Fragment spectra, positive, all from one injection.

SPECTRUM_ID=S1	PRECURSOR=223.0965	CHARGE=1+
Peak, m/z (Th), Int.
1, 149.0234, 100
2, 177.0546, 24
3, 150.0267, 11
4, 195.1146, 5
[M+H]+ of C12H14O4, probably Diethyl phthalate, CCOC(=O)c1ccccc1C(=O)OCC. A better scan would help confirm this. (p = 0.80). Retention time: 4.5 min.
Peak assignments: 149.0234: C8H5O3+ loss of C4H10O; 177.0546: C10H9O3+ loss of C2H6O
Candidates for C12H14O4 [M+H]+, with the chance of each: Diethyl phthalate, CCOC(=O)c1ccccc1C(=O)OCC (0.80); something else (0.20)

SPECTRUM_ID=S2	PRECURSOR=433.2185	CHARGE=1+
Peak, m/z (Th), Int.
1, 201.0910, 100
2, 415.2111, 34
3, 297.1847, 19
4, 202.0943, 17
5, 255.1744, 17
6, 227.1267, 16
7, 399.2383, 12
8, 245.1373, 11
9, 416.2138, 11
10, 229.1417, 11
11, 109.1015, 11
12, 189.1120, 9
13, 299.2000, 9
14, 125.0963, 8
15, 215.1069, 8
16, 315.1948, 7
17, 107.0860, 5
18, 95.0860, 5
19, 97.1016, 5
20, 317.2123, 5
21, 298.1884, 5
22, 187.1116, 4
By mass alone: 125.0963 C8H13O+, 109.1015 C8H13+, 107.0860 C8H11+, 97.1016 C7H13+, 95.0860 C7H11+. No formula scored well. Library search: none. Retention time: 4.3 min.

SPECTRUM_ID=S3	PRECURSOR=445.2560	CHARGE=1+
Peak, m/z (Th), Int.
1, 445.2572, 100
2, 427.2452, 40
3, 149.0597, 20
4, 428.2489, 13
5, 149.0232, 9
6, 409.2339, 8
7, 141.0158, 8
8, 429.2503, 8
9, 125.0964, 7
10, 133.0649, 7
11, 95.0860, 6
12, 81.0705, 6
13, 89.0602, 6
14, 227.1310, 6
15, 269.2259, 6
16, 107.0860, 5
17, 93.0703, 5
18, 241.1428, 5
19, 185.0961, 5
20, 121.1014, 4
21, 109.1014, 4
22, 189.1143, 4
Ion formula probably C24H38NaO6+. (p = 0.83). Retention time: 4.3 min.
Peak assignments: 81.0705: C6H9+; 93.0703: C7H9+; 95.0860: C7H11+; 107.0860: C8H11+; 109.1014: C8H13+; 121.1014: C9H13+; 125.0964: C8H13O+; 133.0649: C9H9O+; 141.0158: C4H6NaO4+; 149.0232: C8H5O3+; 149.0597: C9H9O2+; 185.0961: C13H13O+; 241.1428: C13H21O4+; 269.2259: C20H29+ loss of C4H9NaO6; 427.2452: C24H36NaO5+ loss of H2O; 445.2572: C24H38NaO6+ precursor

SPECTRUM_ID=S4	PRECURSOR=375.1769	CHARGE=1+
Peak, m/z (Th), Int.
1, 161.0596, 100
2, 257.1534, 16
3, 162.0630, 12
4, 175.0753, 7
Tentative formulas, best first: C16H27N2O8+ (score 0.13, explains 88%). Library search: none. Retention time: 4.1 min.

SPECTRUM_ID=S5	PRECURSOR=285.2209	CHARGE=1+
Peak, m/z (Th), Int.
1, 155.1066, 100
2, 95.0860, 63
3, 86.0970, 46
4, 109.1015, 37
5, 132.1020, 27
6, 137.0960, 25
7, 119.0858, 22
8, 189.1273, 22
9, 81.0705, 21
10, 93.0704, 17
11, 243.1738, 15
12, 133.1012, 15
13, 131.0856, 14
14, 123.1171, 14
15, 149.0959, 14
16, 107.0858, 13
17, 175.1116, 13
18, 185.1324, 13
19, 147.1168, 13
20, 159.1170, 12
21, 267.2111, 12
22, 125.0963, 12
Precursor loses H2O to 267.2111, C3H6 to 243.1738. By mass alone: 159.1170 C12H15+, 147.1168 C11H15+, 137.0960 C9H13O+, 133.1012 C10H13+, 131.0856 C10H11+, 125.0963 C8H13O+, 123.1171 C9H15+, 119.0858 C9H11+, 109.1015 C8H13+, 107.0858 C8H11+, 95.0860 C7H11+, 93.0704 C7H9+, 81.0705 C6H9+. No formula scored well. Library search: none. Retention time: 4.2 min.

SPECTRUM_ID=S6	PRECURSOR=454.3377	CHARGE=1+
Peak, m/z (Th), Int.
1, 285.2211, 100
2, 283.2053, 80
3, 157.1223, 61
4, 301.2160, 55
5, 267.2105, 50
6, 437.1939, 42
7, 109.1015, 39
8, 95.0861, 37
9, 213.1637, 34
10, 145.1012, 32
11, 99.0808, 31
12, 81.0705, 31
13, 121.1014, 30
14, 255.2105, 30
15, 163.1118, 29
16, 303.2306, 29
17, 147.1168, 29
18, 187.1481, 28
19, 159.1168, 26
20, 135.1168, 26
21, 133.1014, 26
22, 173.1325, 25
By mass alone: 173.1325 C13H17+, 163.1118 C11H15O+, 159.1168 C12H15+, 157.1223 C9H17O2+, 147.1168 C11H15+, 145.1012 C11H13+, 135.1168 C10H15+, 133.1014 C10H13+, 121.1014 C9H13+, 109.1015 C8H13+, 99.0808 C6H11O+, 95.0861 C7H11+, 81.0705 C6H9+. No formula scored well. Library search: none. Retention time: 4.2 min.

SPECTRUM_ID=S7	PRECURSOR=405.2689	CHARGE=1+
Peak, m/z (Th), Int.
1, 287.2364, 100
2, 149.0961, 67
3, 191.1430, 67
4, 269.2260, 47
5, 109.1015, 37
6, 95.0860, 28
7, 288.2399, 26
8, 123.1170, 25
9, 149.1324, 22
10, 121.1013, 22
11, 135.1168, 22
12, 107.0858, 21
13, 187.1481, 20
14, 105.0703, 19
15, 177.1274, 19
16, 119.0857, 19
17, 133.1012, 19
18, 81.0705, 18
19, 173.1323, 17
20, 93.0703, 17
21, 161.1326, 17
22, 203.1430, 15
By mass alone: 173.1323 C13H17+, 161.1326 C12H17+, 149.1324 C11H17+, 149.0961 C10H13O+, 135.1168 C10H15+, 133.1012 C10H13+, 123.1170 C9H15+, 121.1013 C9H13+, 119.0857 C9H11+, 109.1015 C8H13+, 107.0858 C8H11+, 105.0703 C8H9+, 95.0860 C7H11+, 93.0703 C7H9+, 81.0705 C6H9+. No formula scored well. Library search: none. Retention time: 4.3 min.

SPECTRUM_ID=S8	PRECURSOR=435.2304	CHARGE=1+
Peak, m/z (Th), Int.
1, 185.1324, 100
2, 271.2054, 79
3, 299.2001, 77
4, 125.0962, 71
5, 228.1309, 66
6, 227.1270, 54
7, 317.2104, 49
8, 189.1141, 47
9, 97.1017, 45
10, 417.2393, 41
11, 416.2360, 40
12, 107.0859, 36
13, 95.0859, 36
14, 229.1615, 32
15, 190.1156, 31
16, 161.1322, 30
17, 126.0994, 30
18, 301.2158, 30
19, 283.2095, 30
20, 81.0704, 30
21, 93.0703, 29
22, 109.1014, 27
By mass alone: 161.1322 C12H17+, 125.0962 C8H13O+, 109.1014 C8H13+, 107.0859 C8H11+, 97.1017 C7H13+, 95.0859 C7H11+, 93.0703 C7H9+, 81.0704 C6H9+. Tentative formulas, best first: C23H35N2O4S+ (score 0.12, explains 76%). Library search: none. Retention time: 4.0 min.

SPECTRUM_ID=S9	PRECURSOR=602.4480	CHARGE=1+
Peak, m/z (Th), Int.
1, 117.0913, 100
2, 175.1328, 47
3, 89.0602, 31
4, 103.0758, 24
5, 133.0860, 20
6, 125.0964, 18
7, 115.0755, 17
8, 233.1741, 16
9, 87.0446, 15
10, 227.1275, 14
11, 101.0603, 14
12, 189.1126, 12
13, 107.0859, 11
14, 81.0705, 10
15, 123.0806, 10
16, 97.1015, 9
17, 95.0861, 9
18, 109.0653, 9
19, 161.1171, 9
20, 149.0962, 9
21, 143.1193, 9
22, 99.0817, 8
By mass alone: 149.0962 C10H13O+, 133.0860 C6H13O3+, 125.0964 C8H13O+, 123.0806 C8H11O+, 117.0913 C6H13O2+, 115.0755 C6H11O2+, 109.0653 C7H9O+, 107.0859 C8H11+, 103.0758 C5H11O2+, 101.0603 C5H9O2+, 97.1015 C7H13+, 95.0861 C7H11+, 89.0602 C4H9O2+, 87.0446 C4H7O2+, 81.0705 C6H9+. Commonly read as 133.0860 (polyethylene glycol unit), 89.0602 (polyethylene glycol unit), though other structures fit. No formula scored well. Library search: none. Retention time: 4.2 min.

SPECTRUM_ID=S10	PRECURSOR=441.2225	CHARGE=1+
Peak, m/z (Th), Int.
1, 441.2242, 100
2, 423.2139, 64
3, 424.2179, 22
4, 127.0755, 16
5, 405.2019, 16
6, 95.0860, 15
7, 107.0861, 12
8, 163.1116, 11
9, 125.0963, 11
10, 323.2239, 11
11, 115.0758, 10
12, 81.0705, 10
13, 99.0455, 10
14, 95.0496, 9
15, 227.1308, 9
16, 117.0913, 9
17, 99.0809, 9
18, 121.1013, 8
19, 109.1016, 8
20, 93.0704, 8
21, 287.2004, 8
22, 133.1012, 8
Precursor loses 2 H2O to 405.2019. By mass alone: 133.1012 C10H13+, 127.0755 C7H11O2+, 125.0963 C8H13O+, 121.1013 C9H13+, 117.0913 C6H13O2+, 115.0758 C6H11O2+, 109.1016 C8H13+, 107.0861 C8H11+, 99.0809 C6H11O+, 95.0860 C7H11+, 95.0496 C6H7O+, 93.0704 C7H9+, 81.0705 C6H9+. No formula scored well. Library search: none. Retention time: 4.2 min.

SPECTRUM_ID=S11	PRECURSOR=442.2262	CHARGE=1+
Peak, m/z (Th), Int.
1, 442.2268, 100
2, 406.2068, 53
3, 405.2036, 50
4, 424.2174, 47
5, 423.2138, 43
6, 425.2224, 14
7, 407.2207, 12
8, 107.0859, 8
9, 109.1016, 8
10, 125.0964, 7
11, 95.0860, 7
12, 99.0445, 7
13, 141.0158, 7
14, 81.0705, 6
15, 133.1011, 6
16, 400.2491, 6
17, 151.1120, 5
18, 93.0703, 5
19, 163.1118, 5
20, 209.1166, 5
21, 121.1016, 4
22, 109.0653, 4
Ion formula probably C22H36NO6S+. (p = 0.57). Retention time: 4.4 min.
Peak assignments: 81.0705: C6H9+; 93.0703: C7H9+; 95.0860: C7H11+; 99.0445: C5H7O2+; 107.0859: C8H11+; 109.0653: C7H9O+; 109.1016: C8H13+; 121.1016: C9H13+; 125.0964: C8H13O+; 133.1011: C10H13+; 151.1120: C10H15O+; 163.1118: C11H15O+; 209.1166: C12H17O3+; 406.2068: C22H32NO4S+ loss of 2 H2O; 424.2174: C22H34NO5S+ loss of H2O; 442.2268: C22H36NO6S+ precursor

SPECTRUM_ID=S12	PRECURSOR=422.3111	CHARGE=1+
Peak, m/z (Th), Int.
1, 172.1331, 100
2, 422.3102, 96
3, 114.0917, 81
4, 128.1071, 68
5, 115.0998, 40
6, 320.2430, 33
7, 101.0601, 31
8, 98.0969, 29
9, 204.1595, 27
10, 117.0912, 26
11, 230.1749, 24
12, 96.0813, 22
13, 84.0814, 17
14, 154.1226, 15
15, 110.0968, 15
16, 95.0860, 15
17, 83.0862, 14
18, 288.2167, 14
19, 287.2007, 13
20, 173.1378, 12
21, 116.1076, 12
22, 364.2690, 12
Tentative formulas, best first: C21H44NO7+ (score 0.74, explains 93%). If C21H44NO7+: assigned ions: 364.2690 C18H38NO6+, 320.2430 C16H34NO5+, 288.2167 C15H30NO4+, 230.1749 C12H24NO3+, 204.1595 C10H22NO3+, 172.1331 C9H18NO2+, 154.1226 C9H16NO+, 117.0912 C6H13O2+, 101.0601 C5H9O2+, 95.0860 C7H11+, 83.0862 C6H11+. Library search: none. Retention time: 4.1 min.

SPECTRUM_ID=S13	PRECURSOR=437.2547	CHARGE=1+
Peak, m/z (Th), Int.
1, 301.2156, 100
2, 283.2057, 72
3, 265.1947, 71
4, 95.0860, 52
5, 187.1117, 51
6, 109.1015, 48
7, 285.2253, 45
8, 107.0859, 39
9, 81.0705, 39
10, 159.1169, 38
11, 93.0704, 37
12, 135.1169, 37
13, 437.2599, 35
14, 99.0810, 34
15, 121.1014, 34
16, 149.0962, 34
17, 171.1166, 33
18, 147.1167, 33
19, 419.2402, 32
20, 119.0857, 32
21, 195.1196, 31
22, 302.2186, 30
Ion formula probably C24H37O7+. (p = 0.86). Retention time: 4.2 min.
Peak assignments: 81.0705: C6H9+; 93.0704: C7H9+; 95.0860: C7H11+; 99.0810: C6H11O+; 107.0859: C8H11+; 109.1015: C8H13+; 119.0857: C9H11+; 121.1014: C9H13+; 135.1169: C10H15+; 147.1167: C11H15+; 149.0962: C10H13O+; 159.1169: C12H15+; 171.1166: C13H15+; 187.1117: C13H15O+; 283.2057: C20H27O+ loss of C4H10O6; 301.2156: C20H29O2+ loss of C4H8O5

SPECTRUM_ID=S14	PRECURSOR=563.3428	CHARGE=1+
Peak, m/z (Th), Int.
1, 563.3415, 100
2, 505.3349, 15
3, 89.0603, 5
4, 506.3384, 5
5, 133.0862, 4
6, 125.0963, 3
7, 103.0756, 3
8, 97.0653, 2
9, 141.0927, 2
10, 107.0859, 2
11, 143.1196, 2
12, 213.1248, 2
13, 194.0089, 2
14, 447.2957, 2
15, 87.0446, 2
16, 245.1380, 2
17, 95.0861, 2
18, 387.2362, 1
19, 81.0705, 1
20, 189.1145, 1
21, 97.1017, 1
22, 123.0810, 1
By mass alone: 133.0862 C6H13O3+, 125.0963 C8H13O+, 123.0810 C8H11O+, 107.0859 C8H11+, 103.0756 C5H11O2+, 97.1017 C7H13+, 97.0653 C6H9O+, 95.0861 C7H11+, 89.0603 C4H9O2+, 87.0446 C4H7O2+, 81.0705 C6H9+. Commonly read as 133.0862 (polyethylene glycol unit), 89.0603 (polyethylene glycol unit), though other structures fit. No formula scored well. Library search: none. Retention time: 4.1 min.

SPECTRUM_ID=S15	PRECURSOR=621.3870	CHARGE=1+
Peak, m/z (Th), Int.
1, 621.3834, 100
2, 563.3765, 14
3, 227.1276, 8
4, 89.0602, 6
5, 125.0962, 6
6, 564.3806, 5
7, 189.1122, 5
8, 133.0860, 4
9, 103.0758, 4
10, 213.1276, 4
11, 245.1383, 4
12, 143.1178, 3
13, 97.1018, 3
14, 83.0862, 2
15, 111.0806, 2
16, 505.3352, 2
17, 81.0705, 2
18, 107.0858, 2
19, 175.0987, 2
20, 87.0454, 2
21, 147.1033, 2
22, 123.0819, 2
By mass alone: 143.1178 C7H15N2O+, 133.0860 C6H13O3+, 125.0962 C8H13O+, 111.0806 C7H11O+, 107.0858 C8H11+, 103.0758 C5H11O2+, 97.1018 C7H13+, 89.0602 C4H9O2+, 83.0862 C6H11+, 81.0705 C6H9+. Commonly read as 133.0860 (polyethylene glycol unit), 89.0602 (polyethylene glycol unit), though other structures fit. No formula scored well. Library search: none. Retention time: 4.3 min.

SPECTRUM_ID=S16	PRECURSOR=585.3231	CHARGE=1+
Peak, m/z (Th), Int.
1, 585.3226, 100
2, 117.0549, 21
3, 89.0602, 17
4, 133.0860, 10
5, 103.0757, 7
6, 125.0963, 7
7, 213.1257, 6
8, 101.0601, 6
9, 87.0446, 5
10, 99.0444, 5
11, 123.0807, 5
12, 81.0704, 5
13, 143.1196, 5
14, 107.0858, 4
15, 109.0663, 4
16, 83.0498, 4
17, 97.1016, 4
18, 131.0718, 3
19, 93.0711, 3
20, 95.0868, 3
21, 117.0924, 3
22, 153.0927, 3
By mass alone: 133.0860 C6H13O3+, 125.0963 C8H13O+, 123.0807 C8H11O+, 117.0549 C5H9O3+, 107.0858 C8H11+, 103.0757 C5H11O2+, 101.0601 C5H9O2+, 99.0444 C5H7O2+, 97.1016 C7H13+, 89.0602 C4H9O2+, 87.0446 C4H7O2+, 83.0498 C5H7O+, 81.0704 C6H9+. Commonly read as 133.0860 (polyethylene glycol unit), 89.0602 (polyethylene glycol unit), though other structures fit. No formula scored well. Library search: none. Retention time: 4.1 min.

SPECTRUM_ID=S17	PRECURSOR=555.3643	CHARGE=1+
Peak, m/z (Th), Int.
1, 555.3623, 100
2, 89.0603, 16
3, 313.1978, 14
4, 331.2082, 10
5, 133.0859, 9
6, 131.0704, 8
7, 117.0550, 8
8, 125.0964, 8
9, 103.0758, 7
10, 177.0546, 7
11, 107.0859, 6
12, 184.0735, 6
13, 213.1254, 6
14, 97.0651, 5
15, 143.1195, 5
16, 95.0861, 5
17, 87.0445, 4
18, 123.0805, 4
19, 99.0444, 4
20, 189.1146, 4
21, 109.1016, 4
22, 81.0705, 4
By mass alone: 133.0859 C6H13O3+, 131.0704 C6H11O3+, 125.0964 C8H13O+, 123.0805 C8H11O+, 117.0550 C5H9O3+, 109.1016 C8H13+, 107.0859 C8H11+, 103.0758 C5H11O2+, 99.0444 C5H7O2+, 97.0651 C6H9O+, 95.0861 C7H11+, 89.0603 C4H9O2+, 87.0445 C4H7O2+, 81.0705 C6H9+. Commonly read as 133.0859 (polyethylene glycol unit), 89.0603 (polyethylene glycol unit), though other structures fit. No formula scored well. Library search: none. Retention time: 4.1 min.

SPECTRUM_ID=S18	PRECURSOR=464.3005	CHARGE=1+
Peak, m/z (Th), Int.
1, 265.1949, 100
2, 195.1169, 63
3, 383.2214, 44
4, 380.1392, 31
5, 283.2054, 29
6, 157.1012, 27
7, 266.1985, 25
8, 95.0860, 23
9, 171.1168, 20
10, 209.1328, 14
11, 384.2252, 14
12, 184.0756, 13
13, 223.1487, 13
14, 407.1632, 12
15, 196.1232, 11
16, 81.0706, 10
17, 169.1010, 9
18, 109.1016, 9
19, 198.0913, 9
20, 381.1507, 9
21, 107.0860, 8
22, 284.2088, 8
Ion formula probably C26H42NO6+. (p = 0.85). Retention time: 4.4 min.
Peak assignments: 81.0706: C6H9+; 95.0860: C7H11+; 107.0860: C8H11+; 109.1016: C8H13+; 157.1012: C12H13+; 169.1010: C13H13+; 171.1168: C13H15+; 184.0756: C12H10NO+; 195.1169: C15H15+; 198.0913: C13H12NO+; 209.1328: C16H17+; 223.1487: C17H19+; 283.2054: C20H27O+ loss of C6H15NO5; 383.2214: C24H31O4+ loss of C2H11NO2

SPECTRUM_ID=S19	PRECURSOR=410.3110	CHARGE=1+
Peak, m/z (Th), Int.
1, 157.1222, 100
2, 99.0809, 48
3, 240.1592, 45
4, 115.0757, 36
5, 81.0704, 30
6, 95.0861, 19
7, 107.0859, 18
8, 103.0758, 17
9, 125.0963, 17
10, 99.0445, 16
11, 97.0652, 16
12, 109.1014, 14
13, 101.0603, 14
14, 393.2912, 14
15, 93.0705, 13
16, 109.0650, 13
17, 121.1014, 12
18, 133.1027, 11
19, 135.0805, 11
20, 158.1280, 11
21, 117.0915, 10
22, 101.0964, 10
By mass alone: 157.1222 C9H17O2+, 135.0805 C9H11O+, 125.0963 C8H13O+, 121.1014 C9H13+, 117.0915 C6H13O2+, 115.0757 C6H11O2+, 109.1014 C8H13+, 109.0650 C7H9O+, 107.0859 C8H11+, 103.0758 C5H11O2+, 101.0964 C6H13O+, 101.0603 C5H9O2+, 99.0809 C6H11O+, 99.0445 C5H7O2+, 97.0652 C6H9O+, 95.0861 C7H11+, 93.0705 C7H9+, 81.0704 C6H9+. Tentative formulas, best first: C20H44NO7+ (score 0.49, explains 81%). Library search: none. Retention time: 4.2 min.

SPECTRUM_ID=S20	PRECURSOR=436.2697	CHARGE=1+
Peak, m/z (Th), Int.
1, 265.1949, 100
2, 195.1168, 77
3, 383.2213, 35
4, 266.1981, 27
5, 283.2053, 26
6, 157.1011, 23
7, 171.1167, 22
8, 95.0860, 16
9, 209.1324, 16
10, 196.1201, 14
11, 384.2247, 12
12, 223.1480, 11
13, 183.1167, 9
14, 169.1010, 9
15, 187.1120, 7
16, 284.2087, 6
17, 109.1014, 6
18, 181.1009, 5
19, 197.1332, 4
Composition C24H38NO6+; not identified further. (p = 0.99). Retention time: 4.4 min.
Peak assignments: 95.0860: C7H11+; 109.1014: C8H13+; 157.1011: C12H13+; 169.1010: C13H13+; 171.1167: C13H15+; 181.1009: C14H13+; 183.1167: C14H15+; 187.1120: C13H15O+; 195.1168: C15H15+; 197.1332: C15H17+; 209.1324: C16H17+; 223.1480: C17H19+; 283.2053: C20H27O+ loss of C4H11NO5; 383.2213: C24H31O4+ loss of 2 H2O + NH3

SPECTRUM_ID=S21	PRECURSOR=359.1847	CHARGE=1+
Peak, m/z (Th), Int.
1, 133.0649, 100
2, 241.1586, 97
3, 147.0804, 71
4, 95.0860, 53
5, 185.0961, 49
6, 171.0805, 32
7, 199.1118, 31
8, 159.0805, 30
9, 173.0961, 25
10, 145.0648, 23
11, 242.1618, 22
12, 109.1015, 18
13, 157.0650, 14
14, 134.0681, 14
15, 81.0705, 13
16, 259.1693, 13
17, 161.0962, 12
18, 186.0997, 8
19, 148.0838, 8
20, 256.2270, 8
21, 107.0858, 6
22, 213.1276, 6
Tentative formulas, best first: C21H27O5+ (score 0.73, explains 84%). If C21H27O5+: assigned ions: 259.1693 C17H23O2+, 241.1586 C17H21O+, 213.1276 C15H17O+, 199.1118 C14H15O+, 185.0961 C13H13O+, 173.0961 C12H13O+, 171.0805 C12H11O+, 161.0962 C11H13O+, 159.0805 C11H11O+, 157.0650 C11H9O+, 147.0804 C10H11O+, 145.0648 C10H9O+, 133.0649 C9H9O+, 109.1015 C8H13+, 107.0858 C8H11+, 95.0860 C7H11+, 81.0705 C6H9+. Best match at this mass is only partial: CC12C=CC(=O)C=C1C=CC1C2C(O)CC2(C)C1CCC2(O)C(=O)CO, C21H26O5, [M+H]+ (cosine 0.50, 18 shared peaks). Retention time: 4.1 min.

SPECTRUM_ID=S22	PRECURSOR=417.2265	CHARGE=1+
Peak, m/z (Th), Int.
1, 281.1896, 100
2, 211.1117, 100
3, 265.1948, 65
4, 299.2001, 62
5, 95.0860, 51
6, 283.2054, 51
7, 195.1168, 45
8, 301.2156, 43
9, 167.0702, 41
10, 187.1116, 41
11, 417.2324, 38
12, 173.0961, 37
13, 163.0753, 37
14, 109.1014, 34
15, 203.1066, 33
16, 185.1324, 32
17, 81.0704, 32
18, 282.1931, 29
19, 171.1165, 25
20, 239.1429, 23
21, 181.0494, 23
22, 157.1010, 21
Ion formula probably C24H33O6+. (p = 0.83). Retention time: 4.2 min.
Peak assignments: 81.0704: C6H9+; 95.0860: C7H11+; 109.1014: C8H13+; 157.1010: C12H13+; 163.0753: C10H11O2+; 167.0702: C9H11O3+; 171.1165: C13H15+; 173.0961: C12H13O+; 181.0494: C9H9O4+; 185.1324: C14H17+; 187.1116: C13H15O+; 195.1168: C15H15+; 203.1066: C13H15O2+; 211.1117: C15H15O+; 239.1429: C17H19O+ loss of C7H14O5; 265.1948: C20H25+ loss of C4H8O6; 281.1896: C20H25O+ loss of C4H8O5; 283.2054: C20H27O+ loss of C4H6O5; 299.2001: C20H27O2+ loss of C4H6O4; 301.2156: C20H29O2+ loss of C4H4O4; 417.2324: C24H33O6+ precursor

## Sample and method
Source given for the study: environmental samples
Acquired on: Q Exactive
Preparation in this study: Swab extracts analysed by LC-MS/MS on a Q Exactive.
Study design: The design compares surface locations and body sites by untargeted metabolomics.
Material: car surface swab
Area: Driver
Title: MS Human habitat Group 3
